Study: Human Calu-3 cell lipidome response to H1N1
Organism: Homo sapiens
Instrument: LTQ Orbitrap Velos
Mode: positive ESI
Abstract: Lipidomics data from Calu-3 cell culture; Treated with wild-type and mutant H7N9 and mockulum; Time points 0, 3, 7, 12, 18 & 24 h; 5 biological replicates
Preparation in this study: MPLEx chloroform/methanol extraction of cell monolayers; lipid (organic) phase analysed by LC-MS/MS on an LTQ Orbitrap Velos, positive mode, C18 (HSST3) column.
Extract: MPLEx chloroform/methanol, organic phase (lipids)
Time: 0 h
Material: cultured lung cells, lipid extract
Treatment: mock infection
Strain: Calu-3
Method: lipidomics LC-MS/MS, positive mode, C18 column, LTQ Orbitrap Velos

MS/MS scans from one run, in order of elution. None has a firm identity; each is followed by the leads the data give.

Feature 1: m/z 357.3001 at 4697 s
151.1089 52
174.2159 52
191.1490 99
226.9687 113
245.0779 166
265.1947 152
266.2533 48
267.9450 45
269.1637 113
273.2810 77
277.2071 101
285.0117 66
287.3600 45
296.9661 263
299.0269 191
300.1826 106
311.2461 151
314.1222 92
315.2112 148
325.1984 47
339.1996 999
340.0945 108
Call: Best ion formula, uncertain: C21H41O4+. A better scan would help confirm this. Some main peaks are unassigned, so the spectrum may be mixed.

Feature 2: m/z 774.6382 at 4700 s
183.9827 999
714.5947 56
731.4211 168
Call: Composition C44H89NO7P+; not identified further. A better scan would help confirm this. Some main peaks are unassigned, so the spectrum may be mixed.

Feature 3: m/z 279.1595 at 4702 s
95.0857 214 C7H11+
109.1012 272 C8H13+
116.9675 87
121.1010 153 C9H13+
123.0805 132 C8H11O+
123.1167 193 C9H15+
135.1172 102 C10H15+
149.0233 999 C8H5O3+
163.1112 95 C11H15O+
201.0461 388
205.1210 93
205.9733 222
206.9709 89
207.9714 197
218.9072 105
219.0399 237
222.9754 221
237.1226 89
261.1324 120
261.1624 176
261.2168 157
261.2482 94
Call: Best ion formula, uncertain: C16H23O4+. Confidence 0.90.

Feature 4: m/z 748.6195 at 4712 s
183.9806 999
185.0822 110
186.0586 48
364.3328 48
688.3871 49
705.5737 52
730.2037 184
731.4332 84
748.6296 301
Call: Best ion formula, uncertain: C42H87NO7P+. A better scan would help confirm this.

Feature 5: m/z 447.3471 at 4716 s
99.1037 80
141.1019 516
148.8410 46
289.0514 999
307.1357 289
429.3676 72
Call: Best ion formula, uncertain: C28H47O4+. A better scan would help confirm this. Some main peaks are unassigned, so the spectrum may be mixed.

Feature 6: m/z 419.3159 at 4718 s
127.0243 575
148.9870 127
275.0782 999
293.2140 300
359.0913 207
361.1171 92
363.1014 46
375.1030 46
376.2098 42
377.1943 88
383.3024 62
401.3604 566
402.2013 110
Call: Best ion formula, uncertain: C26H43O4+. A better scan would help confirm this. Some main peaks are unassigned, so the spectrum may be mixed.

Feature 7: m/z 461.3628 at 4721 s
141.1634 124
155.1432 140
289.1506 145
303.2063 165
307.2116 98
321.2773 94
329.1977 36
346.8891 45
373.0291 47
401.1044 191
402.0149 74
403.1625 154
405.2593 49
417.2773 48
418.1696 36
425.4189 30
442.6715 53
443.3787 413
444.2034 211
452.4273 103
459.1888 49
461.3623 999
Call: Best ion formula, uncertain: C29H49O4+. A better scan would help confirm this.

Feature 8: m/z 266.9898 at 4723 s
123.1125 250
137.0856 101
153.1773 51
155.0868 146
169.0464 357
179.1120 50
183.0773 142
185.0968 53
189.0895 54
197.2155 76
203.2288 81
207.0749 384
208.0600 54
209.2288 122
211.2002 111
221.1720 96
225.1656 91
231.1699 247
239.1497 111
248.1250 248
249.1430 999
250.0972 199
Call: Likely inorganic or metal-containing ion. A better scan would help confirm this. Confidence 0.78.
